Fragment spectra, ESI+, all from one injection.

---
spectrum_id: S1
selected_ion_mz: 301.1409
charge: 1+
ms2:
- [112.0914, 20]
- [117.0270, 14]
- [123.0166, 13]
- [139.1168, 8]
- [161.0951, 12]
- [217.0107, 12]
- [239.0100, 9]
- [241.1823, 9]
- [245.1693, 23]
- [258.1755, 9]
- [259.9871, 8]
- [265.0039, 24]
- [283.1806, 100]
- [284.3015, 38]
Ion formula C16H22NaO4+; adduct and structure open. Another ion of the same compound would help confirm this. Much of the strong signal is not assigned to this ion. RT 5.4 min.

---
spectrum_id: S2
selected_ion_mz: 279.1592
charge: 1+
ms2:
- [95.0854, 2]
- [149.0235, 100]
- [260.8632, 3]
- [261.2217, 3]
[M+H]+ of C16H22O4; a weak lead is Dibutyl phthalate, CCCCOC(=O)c1ccccc1C(=O)OCCCC or something close to it. Likely class: Benzene and substituted derivatives. Confidence 0.51. RT 5.5 min.
Peak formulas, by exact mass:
- 149.0235: C8H5O3+
Chance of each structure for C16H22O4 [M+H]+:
- Dibutyl phthalate, CCCCOC(=O)c1ccccc1C(=O)OCCCC, p=0.51
- Diisobutyl phthalate, CC(C)COC(=O)c1ccccc1C(=O)OCC(C)C, p=0.07
- MEHP, CCCCC(CC)COC(=O)c1ccccc1C(=O)O, p=0.05
- other, p=0.37

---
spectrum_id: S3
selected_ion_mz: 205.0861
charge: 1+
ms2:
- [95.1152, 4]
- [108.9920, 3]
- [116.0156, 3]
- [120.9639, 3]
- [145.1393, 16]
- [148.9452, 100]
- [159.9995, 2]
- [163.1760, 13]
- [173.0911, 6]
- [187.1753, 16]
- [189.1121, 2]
Best ion formula, uncertain: C12H13O3+. This scan alone may not settle the call. Much of the strong signal is not assigned to this ion. RT 5.6 min.

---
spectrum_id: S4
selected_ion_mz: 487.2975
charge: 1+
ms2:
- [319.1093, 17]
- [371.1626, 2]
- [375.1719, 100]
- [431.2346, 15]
[M+H]+ of C29H43O4P; best candidate, uncertain: CC(C)(C)c1cc2c(c(C(C)(C)C)c1)OP(=O)(O)Oc1c(cc(C(C)(C)C)cc1C(C)(C)C)C2. Likely class: Organic phosphoric acids and derivatives. Confidence 0.52. RT 5.6 min.
Peak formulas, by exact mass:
- 319.1093: C17H20O4P+
- 375.1719: C21H28O4P+
- 431.2346: C25H36O4P+
Chance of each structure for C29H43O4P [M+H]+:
- CC(C)(C)c1cc2c(c(C(C)(C)C)c1)OP(=O)(O)Oc1c(cc(C(C)(C)C)cc1C(C)(C)C)C2, p=0.52
- other, p=0.48

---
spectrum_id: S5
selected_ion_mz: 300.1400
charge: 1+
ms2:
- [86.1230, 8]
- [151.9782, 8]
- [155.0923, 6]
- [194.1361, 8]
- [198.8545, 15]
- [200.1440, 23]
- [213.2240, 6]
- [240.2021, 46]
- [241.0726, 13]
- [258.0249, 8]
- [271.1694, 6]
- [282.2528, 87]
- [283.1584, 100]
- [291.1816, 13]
Low-mass fragments fit 155.0923 C6H11N4O+. RT 5.7 min.

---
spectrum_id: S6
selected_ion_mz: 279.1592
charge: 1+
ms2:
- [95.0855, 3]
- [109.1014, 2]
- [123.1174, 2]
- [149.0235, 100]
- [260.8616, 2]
[M+H]+ of C16H22O4; a weak lead is Dibutyl phthalate, CCCCOC(=O)c1ccccc1C(=O)OCCCC or something close to it. Likely class: Benzene and substituted derivatives. Confidence 0.52. RT 5.7 min.
Peak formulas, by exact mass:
- 149.0235: C8H5O3+
Chance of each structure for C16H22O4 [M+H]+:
- Dibutyl phthalate, CCCCOC(=O)c1ccccc1C(=O)OCCCC, p=0.52
- Diisobutyl phthalate, CC(C)COC(=O)c1ccccc1C(=O)OCC(C)C, p=0.07
- MEHP, CCCCC(CC)COC(=O)c1ccccc1C(=O)O, p=0.05
- other, p=0.36

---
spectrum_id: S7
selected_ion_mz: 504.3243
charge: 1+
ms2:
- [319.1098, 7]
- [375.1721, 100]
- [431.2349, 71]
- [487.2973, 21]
Best ion formula, uncertain: C29H47NO4P+. Confidence 0.59. RT 5.8 min.
Peak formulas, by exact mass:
- 319.1098: C17H20O4P+
- 375.1721: C21H28O4P+
- 431.2349: C25H36O4P+
- 487.2973: C29H44O4P+
Chance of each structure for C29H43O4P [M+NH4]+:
- CC(C)(C)c1cc2c(c(C(C)(C)C)c1)OP(=O)(O)Oc1c(cc(C(C)(C)C)cc1C(C)(C)C)C2, p=0.47
- other, p=0.53

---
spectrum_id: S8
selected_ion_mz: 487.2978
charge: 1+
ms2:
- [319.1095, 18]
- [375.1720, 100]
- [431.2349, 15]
[M+H]+ of C29H43O4P; best candidate, uncertain: CC(C)(C)c1cc2c(c(C(C)(C)C)c1)OP(=O)(O)Oc1c(cc(C(C)(C)C)cc1C(C)(C)C)C2. Likely class: Organic phosphoric acids and derivatives. Confidence 0.53. RT 5.8 min.
Peak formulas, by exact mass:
- 319.1095: C17H20O4P+
- 375.1720: C21H28O4P+
- 431.2349: C25H36O4P+
Chance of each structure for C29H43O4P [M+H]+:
- CC(C)(C)c1cc2c(c(C(C)(C)C)c1)OP(=O)(O)Oc1c(cc(C(C)(C)C)cc1C(C)(C)C)C2, p=0.53
- CC(C)(C)c1ccc2c(C(C)(C)C)c1Cc1c(C(C)(C)C)ccc(c1C(C)(C)C)OP(=O)(O)O2, p=0.04
- COP1(=O)Oc2c(cc(C(C)(C)C)cc2C(C)(C)C)-c2cc(C(C)(C)C)cc(C(C)(C)C)c2O1, p=0.04
- CC(C)(C)c1cc2c(c(C(C)(C)C)c1)Cc1c(cc(C(C)(C)C)cc1C(C)(C)C)OP(=O)(O)O2, p=0.04
- other, p=0.35

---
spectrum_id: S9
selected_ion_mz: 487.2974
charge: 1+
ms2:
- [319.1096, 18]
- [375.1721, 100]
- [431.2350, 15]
[M+H]+ of C29H43O4P; best candidate, uncertain: CC(C)(C)c1cc2c(c(C(C)(C)C)c1)OP(=O)(O)Oc1c(cc(C(C)(C)C)cc1C(C)(C)C)C2. Likely class: Organic phosphoric acids and derivatives. Confidence 0.54. RT 5.9 min.
Peak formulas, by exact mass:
- 319.1096: C17H20O4P+
- 375.1721: C21H28O4P+
- 431.2350: C25H36O4P+
Chance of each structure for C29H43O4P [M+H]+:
- CC(C)(C)c1cc2c(c(C(C)(C)C)c1)OP(=O)(O)Oc1c(cc(C(C)(C)C)cc1C(C)(C)C)C2, p=0.54
- CC(C)(C)c1ccc2c(C(C)(C)C)c1Cc1c(C(C)(C)C)ccc(c1C(C)(C)C)OP(=O)(O)O2, p=0.04
- COP1(=O)Oc2c(cc(C(C)(C)C)cc2C(C)(C)C)-c2cc(C(C)(C)C)cc(C(C)(C)C)c2O1, p=0.04
- CC(C)(C)c1cc2c(c(C(C)(C)C)c1)Cc1c(cc(C(C)(C)C)cc1C(C)(C)C)OP(=O)(O)O2, p=0.04
- other, p=0.34

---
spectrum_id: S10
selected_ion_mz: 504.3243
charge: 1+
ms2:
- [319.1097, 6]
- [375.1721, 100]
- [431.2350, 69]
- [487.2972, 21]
Best ion formula, uncertain: C29H47NO4P+. Confidence 0.59. RT 6.1 min.
Peak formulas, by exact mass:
- 319.1097: C17H20O4P+
- 375.1721: C21H28O4P+
- 431.2350: C25H36O4P+
- 487.2972: C29H44O4P+
Chance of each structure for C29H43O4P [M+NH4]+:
- CC(C)(C)c1cc2c(c(C(C)(C)C)c1)OP(=O)(O)Oc1c(cc(C(C)(C)C)cc1C(C)(C)C)C2, p=0.47
- other, p=0.53

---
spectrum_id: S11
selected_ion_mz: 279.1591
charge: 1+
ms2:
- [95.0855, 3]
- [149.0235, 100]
[M+H]+ of C16H22O4; a weak lead is Dibutyl phthalate, CCCCOC(=O)c1ccccc1C(=O)OCCCC or something close to it. Likely class: Benzene and substituted derivatives. Confidence 0.52. RT 6.2 min.
Peak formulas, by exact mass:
- 149.0235: C8H5O3+
Chance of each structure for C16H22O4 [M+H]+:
- Dibutyl phthalate, CCCCOC(=O)c1ccccc1C(=O)OCCCC, p=0.52
- Diisobutyl phthalate, CC(C)COC(=O)c1ccccc1C(=O)OCC(C)C, p=0.07
- MEHP, CCCCC(CC)COC(=O)c1ccccc1C(=O)O, p=0.05
- other, p=0.36

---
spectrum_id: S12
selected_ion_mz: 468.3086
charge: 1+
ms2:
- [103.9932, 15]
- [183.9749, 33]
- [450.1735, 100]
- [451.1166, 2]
Ion formula C22H47NO7P+; adduct and structure open. This scan alone may not settle the call. Much of the strong signal is not assigned to this ion. RT 6.2 min.

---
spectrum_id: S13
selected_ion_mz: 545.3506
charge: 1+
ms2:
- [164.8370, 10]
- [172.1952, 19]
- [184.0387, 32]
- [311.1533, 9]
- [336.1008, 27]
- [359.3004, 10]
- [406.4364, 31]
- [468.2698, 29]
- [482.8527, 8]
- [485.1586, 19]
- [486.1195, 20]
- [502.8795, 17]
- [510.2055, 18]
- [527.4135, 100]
Best ion formula, uncertain: C31H50N2O4P+. Another ion of the same compound would help confirm this. Much of the strong signal is not assigned to this ion. RT 6.3 min.

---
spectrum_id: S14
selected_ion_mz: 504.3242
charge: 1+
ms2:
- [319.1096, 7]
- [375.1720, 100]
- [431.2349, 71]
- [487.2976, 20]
Best ion formula, uncertain: C29H47NO4P+. Confidence 0.59. RT 6.3 min.
Peak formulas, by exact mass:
- 319.1096: C17H20O4P+
- 375.1720: C21H28O4P+
- 431.2349: C25H36O4P+
- 487.2976: C29H44O4P+
Chance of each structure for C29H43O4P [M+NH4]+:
- CC(C)(C)c1cc2c(c(C(C)(C)C)c1)OP(=O)(O)Oc1c(cc(C(C)(C)C)cc1C(C)(C)C)C2, p=0.47
- other, p=0.53

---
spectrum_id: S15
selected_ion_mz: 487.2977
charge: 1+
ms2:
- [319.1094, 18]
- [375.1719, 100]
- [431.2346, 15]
[M+H]+ of C29H43O4P; best candidate, uncertain: CC(C)(C)c1cc2c(c(C(C)(C)C)c1)OP(=O)(O)Oc1c(cc(C(C)(C)C)cc1C(C)(C)C)C2. Likely class: Organic phosphoric acids and derivatives. Confidence 0.54. RT 6.3 min.
Peak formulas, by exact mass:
- 319.1094: C17H20O4P+
- 375.1719: C21H28O4P+
- 431.2346: C25H36O4P+
Chance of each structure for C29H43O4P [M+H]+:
- CC(C)(C)c1cc2c(c(C(C)(C)C)c1)OP(=O)(O)Oc1c(cc(C(C)(C)C)cc1C(C)(C)C)C2, p=0.54
- CC(C)(C)c1ccc2c(C(C)(C)C)c1Cc1c(C(C)(C)C)ccc(c1C(C)(C)C)OP(=O)(O)O2, p=0.04
- COP1(=O)Oc2c(cc(C(C)(C)C)cc2C(C)(C)C)-c2cc(C(C)(C)C)cc(C(C)(C)C)c2O1, p=0.04
- CC(C)(C)c1cc2c(c(C(C)(C)C)c1)Cc1c(cc(C(C)(C)C)cc1C(C)(C)C)OP(=O)(O)O2, p=0.04
- other, p=0.34

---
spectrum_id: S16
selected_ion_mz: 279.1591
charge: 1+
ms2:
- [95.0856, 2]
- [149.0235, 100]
[M+H]+ of C16H22O4; a weak lead is Dibutyl phthalate, CCCCOC(=O)c1ccccc1C(=O)OCCCC or something close to it. Likely class: Benzene and substituted derivatives. Confidence 0.52. RT 6.3 min.
Peak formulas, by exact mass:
- 149.0235: C8H5O3+
Chance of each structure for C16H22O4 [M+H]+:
- Dibutyl phthalate, CCCCOC(=O)c1ccccc1C(=O)OCCCC, p=0.52
- Diisobutyl phthalate, CC(C)COC(=O)c1ccccc1C(=O)OCC(C)C, p=0.07
- MEHP, CCCCC(CC)COC(=O)c1ccccc1C(=O)O, p=0.05
- other, p=0.36

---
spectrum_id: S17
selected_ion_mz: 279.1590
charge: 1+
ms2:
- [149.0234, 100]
[M+H]+ of C16H22O4; a weak lead is Dibutyl phthalate, CCCCOC(=O)c1ccccc1C(=O)OCCCC or something close to it. Likely class: Benzene and substituted derivatives. Confidence 0.52. RT 6.5 min.
Peak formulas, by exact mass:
- 149.0234: C8H5O3+
Chance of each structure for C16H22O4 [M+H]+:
- Dibutyl phthalate, CCCCOC(=O)c1ccccc1C(=O)OCCCC, p=0.52
- Diisobutyl phthalate, CC(C)COC(=O)c1ccccc1C(=O)OCC(C)C, p=0.07
- MEHP, CCCCC(CC)COC(=O)c1ccccc1C(=O)O, p=0.05
- other, p=0.36

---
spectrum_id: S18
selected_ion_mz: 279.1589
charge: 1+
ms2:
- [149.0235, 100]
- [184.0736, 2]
[M+H]+ of C16H22O4; a weak lead is Dibutyl phthalate, CCCCOC(=O)c1ccccc1C(=O)OCCCC or something close to it. Likely class: Benzene and substituted derivatives. Confidence 0.52. RT 6.7 min.
Peak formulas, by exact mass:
- 149.0235: C8H5O3+
Chance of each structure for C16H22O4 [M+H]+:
- Dibutyl phthalate, CCCCOC(=O)c1ccccc1C(=O)OCCCC, p=0.52
- Diisobutyl phthalate, CC(C)COC(=O)c1ccccc1C(=O)OCC(C)C, p=0.07
- MEHP, CCCCC(CC)COC(=O)c1ccccc1C(=O)O, p=0.05
- other, p=0.36

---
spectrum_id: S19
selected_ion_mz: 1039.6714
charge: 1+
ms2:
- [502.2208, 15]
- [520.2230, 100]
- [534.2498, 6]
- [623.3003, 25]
Best ion formula, uncertain: C52H101N2O14P2+. This scan alone may not settle the call. Much of the strong signal is not assigned to this ion. RT 6.9 min.

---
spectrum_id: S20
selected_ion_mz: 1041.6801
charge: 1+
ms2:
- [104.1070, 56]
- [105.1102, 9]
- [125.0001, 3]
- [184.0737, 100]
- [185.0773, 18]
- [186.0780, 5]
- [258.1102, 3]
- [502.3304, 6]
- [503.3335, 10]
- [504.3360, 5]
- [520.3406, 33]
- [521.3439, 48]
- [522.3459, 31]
Best ion formula, uncertain: C52H101N2O14P2+. What was isolated is the M+2 isotope of that ion. Confidence 0.78. RT 6.9 min.

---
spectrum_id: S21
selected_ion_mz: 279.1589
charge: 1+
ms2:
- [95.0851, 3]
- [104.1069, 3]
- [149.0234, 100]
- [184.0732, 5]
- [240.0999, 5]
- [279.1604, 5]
[M+H]+ of C16H22O4; a weak lead is Dibutyl phthalate, CCCCOC(=O)c1ccccc1C(=O)OCCCC or something close to it. Likely class: Benzene and substituted derivatives. Confidence 0.51. RT 7.0 min.
Peak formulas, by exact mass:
- 149.0234: C8H5O3+
- 279.1604: C16H23O4+ precursor
Chance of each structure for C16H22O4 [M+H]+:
- Dibutyl phthalate, CCCCOC(=O)c1ccccc1C(=O)OCCCC, p=0.51
- Diisobutyl phthalate, CC(C)COC(=O)c1ccccc1C(=O)OCC(C)C, p=0.07
- MEHP, CCCCC(CC)COC(=O)c1ccccc1C(=O)O, p=0.05
- other, p=0.37

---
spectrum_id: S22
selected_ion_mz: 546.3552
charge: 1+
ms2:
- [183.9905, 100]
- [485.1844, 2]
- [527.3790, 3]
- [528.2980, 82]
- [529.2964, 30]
Ion formula C28H53NO7P+; adduct and structure open. This scan alone may not settle the call. Much of the strong signal is not assigned to this ion. RT 7.0 min.

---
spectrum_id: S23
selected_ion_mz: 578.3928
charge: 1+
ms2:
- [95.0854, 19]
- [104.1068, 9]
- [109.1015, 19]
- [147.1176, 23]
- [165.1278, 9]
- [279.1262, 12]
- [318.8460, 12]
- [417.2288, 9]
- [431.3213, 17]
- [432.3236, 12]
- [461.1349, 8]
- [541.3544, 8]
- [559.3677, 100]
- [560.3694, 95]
Low-mass fragments fit 165.1278 C11H17O+, 147.1176 C11H15+, 109.1015 C8H13+, 104.1068 C5H14NO+, 95.0854 C7H11+. RT 7.0 min.

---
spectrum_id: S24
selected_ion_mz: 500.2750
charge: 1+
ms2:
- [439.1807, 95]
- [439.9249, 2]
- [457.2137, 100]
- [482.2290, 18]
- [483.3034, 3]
Ion formula C23H44NNaO7P+; adduct and structure open. This scan alone may not settle the call. Much of the strong signal is not assigned to this ion. RT 7.1 min.

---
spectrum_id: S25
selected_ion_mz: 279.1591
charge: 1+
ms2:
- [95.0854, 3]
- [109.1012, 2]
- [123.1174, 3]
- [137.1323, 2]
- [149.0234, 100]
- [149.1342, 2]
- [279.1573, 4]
[M+H]+ of C16H22O4; a weak lead is Dibutyl phthalate, CCCCOC(=O)c1ccccc1C(=O)OCCCC or something close to it. Likely class: Benzene and substituted derivatives. Confidence 0.52. RT 7.2 min.
Peak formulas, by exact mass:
- 149.0234: C8H5O3+
- 279.1573: C16H23O4+ precursor
Chance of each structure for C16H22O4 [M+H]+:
- Dibutyl phthalate, CCCCOC(=O)c1ccccc1C(=O)OCCCC, p=0.52
- Diisobutyl phthalate, CC(C)COC(=O)c1ccccc1C(=O)OCC(C)C, p=0.07
- MEHP, CCCCC(CC)COC(=O)c1ccccc1C(=O)O, p=0.05
- other, p=0.36

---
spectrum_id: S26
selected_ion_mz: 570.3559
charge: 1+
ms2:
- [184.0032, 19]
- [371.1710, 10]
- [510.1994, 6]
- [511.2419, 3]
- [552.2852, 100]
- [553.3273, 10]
Ion formula C30H53NO7P+; adduct and structure open. This scan alone may not settle the call. Much of the strong signal is not assigned to this ion. RT 7.3 min.

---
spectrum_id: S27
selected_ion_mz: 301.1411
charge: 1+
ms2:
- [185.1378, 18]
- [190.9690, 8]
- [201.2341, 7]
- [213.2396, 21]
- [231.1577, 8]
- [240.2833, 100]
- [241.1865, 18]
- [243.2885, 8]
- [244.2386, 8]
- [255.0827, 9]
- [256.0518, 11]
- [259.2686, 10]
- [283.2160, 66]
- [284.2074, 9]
Ion formula C16H22NaO4+; adduct and structure open. Another ion of the same compound would help confirm this. Much of the strong signal is not assigned to this ion. RT 7.4 min.

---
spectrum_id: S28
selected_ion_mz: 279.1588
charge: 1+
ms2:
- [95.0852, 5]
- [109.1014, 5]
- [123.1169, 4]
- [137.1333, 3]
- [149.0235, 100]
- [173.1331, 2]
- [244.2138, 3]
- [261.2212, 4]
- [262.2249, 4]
[M+H]+ of C16H22O4; a weak lead is Dibutyl phthalate, CCCCOC(=O)c1ccccc1C(=O)OCCCC or something close to it. Likely class: Benzene and substituted derivatives. Confidence 0.51. RT 7.6 min.
Peak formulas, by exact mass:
- 95.0852: C7H11+
- 109.1014: C8H13+
- 149.0235: C8H5O3+
Chance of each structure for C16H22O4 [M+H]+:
- Dibutyl phthalate, CCCCOC(=O)c1ccccc1C(=O)OCCCC, p=0.51
- Diisobutyl phthalate, CC(C)COC(=O)c1ccccc1C(=O)OCC(C)C, p=0.07
- MEHP, CCCCC(CC)COC(=O)c1ccccc1C(=O)O, p=0.05
- other, p=0.37

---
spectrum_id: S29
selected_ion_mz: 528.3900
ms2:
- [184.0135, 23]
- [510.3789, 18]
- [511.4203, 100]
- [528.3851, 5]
Best ion formula, uncertain: C29H54NO7+. This scan alone may not settle the call. Much of the strong signal is not assigned to this ion. RT 7.7 min.

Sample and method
Species: Homo sapiens
Acquired on: LTQ Velos ETD
This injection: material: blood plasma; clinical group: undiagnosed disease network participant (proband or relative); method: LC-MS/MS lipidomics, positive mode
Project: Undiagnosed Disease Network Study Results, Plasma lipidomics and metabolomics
